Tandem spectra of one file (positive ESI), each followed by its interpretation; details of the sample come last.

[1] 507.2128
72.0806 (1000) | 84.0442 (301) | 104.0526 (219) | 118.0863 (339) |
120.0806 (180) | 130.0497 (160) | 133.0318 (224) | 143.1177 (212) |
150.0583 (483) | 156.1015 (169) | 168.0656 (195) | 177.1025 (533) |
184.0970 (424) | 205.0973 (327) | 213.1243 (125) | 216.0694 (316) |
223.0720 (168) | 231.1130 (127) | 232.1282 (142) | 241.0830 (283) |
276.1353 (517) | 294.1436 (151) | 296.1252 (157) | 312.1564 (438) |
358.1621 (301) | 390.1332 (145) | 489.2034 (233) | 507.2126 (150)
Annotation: Low-mass fragments fit 168.0656 C8H10NO3+, 143.1177 C7H15N2O+, 118.0863 C5H12NO2+, 84.0442 C4H6NO+, 72.0806 C4H10N+. Formula: undetermined. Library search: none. RT = 3.3 min

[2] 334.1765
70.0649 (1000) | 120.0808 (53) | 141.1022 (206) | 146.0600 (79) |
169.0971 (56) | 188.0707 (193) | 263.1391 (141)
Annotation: [M+H]+ of C17H23N3O4; probably Ala-Pro-Phe, CC(N)C(=O)N1CCCC1C(=O)NC(Cc1ccccc1)C(=O)O or a near isomer. Class: Polypeptides. RT = 3.3 min.
Possible structures for C17H23N3O4 [M+H]+ (probability): Ala-Pro-Phe, CC(N)C(=O)N1CCCC1C(=O)NC(Cc1ccccc1)C(=O)O 0.75; none of these 0.25

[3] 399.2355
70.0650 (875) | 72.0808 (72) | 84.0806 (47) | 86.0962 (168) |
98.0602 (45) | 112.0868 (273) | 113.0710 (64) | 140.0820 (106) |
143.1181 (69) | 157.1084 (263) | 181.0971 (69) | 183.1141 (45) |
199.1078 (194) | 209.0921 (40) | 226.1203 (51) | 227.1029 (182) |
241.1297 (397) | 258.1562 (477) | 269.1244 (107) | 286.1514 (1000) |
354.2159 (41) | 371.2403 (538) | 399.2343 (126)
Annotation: Losses from the precursor: CO to 371.2403. Tentative composition C17H31N6O5+. RT = 3.3 min

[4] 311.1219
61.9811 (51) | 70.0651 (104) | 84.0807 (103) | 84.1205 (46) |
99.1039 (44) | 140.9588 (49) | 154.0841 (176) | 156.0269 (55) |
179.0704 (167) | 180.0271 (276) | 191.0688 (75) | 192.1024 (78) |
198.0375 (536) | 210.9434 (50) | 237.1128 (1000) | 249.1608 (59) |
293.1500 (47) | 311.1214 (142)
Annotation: Tentative composition C12H20N2NaO6+. Another ion of the same compound would help confirm this. RT = 3.3 min

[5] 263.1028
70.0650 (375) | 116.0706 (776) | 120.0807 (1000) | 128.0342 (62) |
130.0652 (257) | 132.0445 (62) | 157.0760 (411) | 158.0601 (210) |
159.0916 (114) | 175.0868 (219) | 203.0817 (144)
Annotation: Losses from the precursor: C2H4O2 to 203.0817. Peaks explained: 120.0807 C8H10N+, 116.0706 C5H10NO2+. Likely formula C13H14N2O4 ([M+H]+, ion C13H15N2O4+). RT = 3.4 min.
Possible structures for C13H14N2O4 [M+H]+ (probability): CC(=O)N1C(C(=O)O)CC2(O)c3ccccc3NC12 0.16; none of these 0.84

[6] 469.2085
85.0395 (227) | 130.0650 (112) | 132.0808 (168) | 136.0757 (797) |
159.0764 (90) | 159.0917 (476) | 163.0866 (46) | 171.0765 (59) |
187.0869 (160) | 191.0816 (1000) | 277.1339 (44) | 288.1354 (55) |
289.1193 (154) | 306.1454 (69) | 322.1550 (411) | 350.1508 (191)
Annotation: Tentatively CC(O)C(NC(=O)C(Cc1c[nH]c2ccccc12)NC(=O)C(N)Cc1ccc(O)cc1)C(=O)O or a related isomer (C24H28N4O6, [M+H]+). Class: Polypeptides. RT = 3.4 min.
Possible structures for C24H28N4O6 [M+H]+ (probability): CC(O)C(NC(=O)C(Cc1c[nH]c2ccccc12)NC(=O)C(N)Cc1ccc(O)cc1)C(=O)O 0.60; none of these 0.40

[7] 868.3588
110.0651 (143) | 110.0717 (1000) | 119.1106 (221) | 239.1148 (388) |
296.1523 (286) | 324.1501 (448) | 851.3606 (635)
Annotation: Likely formula C19H27N3O6S ([2M+NH4]+, ion C38H58N7O12S2+). Class: Carboxylic acids and derivatives. Another ion of the same compound would help confirm this. RT = 3.4 min

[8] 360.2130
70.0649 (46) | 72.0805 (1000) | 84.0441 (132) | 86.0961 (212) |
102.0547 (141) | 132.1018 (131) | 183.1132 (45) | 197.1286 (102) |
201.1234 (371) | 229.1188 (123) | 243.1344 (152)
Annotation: Fragments: 201.1234 C9H17N2O3+, 86.0961 C5H12N+, 72.0805 C4H10N+. Tentatively Glu-Val-Leu, CC(C)CC(NC(=O)C(NC(=O)C(N)CCC(=O)O)C(C)C)C(=O)O or a related isomer (C16H29N3O6, [M+H]+). Class: Polypeptides. RT = 3.4 min.
Possible structures for C16H29N3O6 [M+H]+ (probability): Glu-Val-Ile, CCC(C)C(NC(=O)C(NC(=O)C(N)CCC(=O)O)C(C)C)C(=O)O 0.30; Glu-Val-Leu, CC(C)CC(NC(=O)C(NC(=O)C(N)CCC(=O)O)C(C)C)C(=O)O 0.10; none of these 0.60

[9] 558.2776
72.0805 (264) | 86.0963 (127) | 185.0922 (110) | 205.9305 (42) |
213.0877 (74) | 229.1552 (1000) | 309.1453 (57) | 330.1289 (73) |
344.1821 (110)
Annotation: Tentative composition C24H40N5O10+. Another ion of the same compound would help confirm this. RT = 3.4 min

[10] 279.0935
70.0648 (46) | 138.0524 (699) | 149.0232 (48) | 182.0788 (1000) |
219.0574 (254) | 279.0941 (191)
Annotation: Tentative composition C18H16OP+. This scan alone may not settle the call. Much of the strong signal is not assigned to this ion. RT = 3.4 min

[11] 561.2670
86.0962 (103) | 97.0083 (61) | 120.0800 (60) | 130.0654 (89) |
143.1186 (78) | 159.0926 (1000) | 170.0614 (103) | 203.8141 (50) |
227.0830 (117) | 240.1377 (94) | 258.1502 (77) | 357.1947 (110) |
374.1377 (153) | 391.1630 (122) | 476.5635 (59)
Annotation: Low-mass fragments fit 130.0654 C9H8N+, 86.0962 C5H12N+. Formula: undetermined. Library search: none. RT = 3.4 min

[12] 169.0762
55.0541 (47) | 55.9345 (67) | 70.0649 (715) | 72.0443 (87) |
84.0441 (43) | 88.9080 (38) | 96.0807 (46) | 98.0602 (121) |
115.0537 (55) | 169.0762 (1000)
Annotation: Composition C11H9N2+; not identified further. RT = 3.4 min

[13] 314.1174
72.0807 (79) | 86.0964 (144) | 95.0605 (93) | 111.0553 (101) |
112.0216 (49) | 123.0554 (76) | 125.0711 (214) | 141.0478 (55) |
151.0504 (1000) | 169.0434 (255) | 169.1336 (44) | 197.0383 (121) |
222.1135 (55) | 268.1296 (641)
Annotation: Tentative composition C13H20N3O4S+. RT = 3.4 min

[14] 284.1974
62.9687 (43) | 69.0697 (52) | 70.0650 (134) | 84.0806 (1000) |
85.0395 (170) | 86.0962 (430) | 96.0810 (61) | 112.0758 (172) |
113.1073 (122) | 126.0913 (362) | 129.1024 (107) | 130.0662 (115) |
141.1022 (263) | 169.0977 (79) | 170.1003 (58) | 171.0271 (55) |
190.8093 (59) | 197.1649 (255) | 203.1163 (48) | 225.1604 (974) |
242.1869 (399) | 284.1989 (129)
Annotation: Losses from the precursor: C2H2O to 242.1869. Likely formula C14H25N3O3 ([M+H]+, ion C14H26N3O3+). RT = 3.5 min.
Possible structures for C14H25N3O3 [M+H]+ (probability): CC(=O)NCCCCC1NC(=O)C(CC(C)C)NC1=O (in silico) 0.15; none of these 0.85

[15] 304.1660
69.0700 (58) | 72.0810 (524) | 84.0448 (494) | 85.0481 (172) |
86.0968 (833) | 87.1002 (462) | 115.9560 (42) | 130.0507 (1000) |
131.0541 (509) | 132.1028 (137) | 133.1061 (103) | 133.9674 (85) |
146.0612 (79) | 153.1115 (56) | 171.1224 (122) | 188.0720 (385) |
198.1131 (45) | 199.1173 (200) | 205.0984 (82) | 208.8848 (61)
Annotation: [M+H]+ of C16H21N3O3; probably tryptophylvaline, CC(C)C(NC(=O)C(N)Cc1c[nH]c2ccccc12)C(=O)O or a near isomer. Class: Carboxylic acids and derivatives. This scan alone may not settle the call. RT = 3.5 min.
Possible structures for C16H21N3O3 [M+H]+ (probability): tryptophylvaline, CC(C)C(NC(=O)C(N)Cc1c[nH]c2ccccc12)C(=O)O 0.70; none of these 0.30

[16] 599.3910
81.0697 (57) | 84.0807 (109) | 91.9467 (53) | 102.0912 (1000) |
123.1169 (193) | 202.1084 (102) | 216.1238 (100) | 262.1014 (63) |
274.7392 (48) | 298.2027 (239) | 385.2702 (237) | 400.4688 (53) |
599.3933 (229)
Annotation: Low-mass fragments fit 123.1169 C9H15+, 102.0912 C5H12NO+, 84.0807 C5H10N+, 81.0697 C6H9+. Formula: undetermined. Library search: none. RT = 3.5 min

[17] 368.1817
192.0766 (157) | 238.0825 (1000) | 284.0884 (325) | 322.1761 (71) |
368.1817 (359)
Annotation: Tentative composition C17H26N3O6+. RT = 3.5 min

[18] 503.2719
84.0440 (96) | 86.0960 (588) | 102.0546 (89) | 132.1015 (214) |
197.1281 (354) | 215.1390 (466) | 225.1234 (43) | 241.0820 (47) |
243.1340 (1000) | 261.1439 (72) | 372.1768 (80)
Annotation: Assigned ions: 243.1340 C11H19N2O4+, 86.0960 C5H12N+. Tentatively CC(C)CC(N)C(=O)NC(CCC(=O)O)C(=O)NC(CCC(=O)O)C(=O)NC(CC(C)C)C(=O)O or a related isomer (C22H38N4O9, [M+H]+). Class: Polypeptides. RT = 3.5 min.
Possible structures for C22H38N4O9 [M+H]+ (probability): CC(C)CC(N)C(=O)NC(CCC(=O)O)C(=O)NC(CCC(=O)O)C(=O)NC(CC(C)C)C(=O)O 0.28; none of these 0.72

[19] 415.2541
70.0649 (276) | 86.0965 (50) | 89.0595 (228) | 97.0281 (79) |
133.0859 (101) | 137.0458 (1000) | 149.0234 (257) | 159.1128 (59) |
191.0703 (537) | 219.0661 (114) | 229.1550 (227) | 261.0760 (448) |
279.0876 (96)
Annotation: Low-mass fragments fit 137.0458 C5H5N4O+, 133.0859 C6H13O3+, 97.0281 C5H5O2+, 89.0595 C4H9O2+, 70.0649 C4H8N+. Formula: undetermined. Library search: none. RT = 3.5 min

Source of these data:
Organism: Amycolatopsis japonicum
Mass spectrometer: Orbitrap ID-X
Preparation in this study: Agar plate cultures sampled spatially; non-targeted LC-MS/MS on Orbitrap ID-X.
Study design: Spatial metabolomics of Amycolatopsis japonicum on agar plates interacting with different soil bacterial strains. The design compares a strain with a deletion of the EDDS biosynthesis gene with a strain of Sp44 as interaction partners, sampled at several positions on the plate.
Genotype: EDDS gene deletion mutant
Setting: agar plate
Title: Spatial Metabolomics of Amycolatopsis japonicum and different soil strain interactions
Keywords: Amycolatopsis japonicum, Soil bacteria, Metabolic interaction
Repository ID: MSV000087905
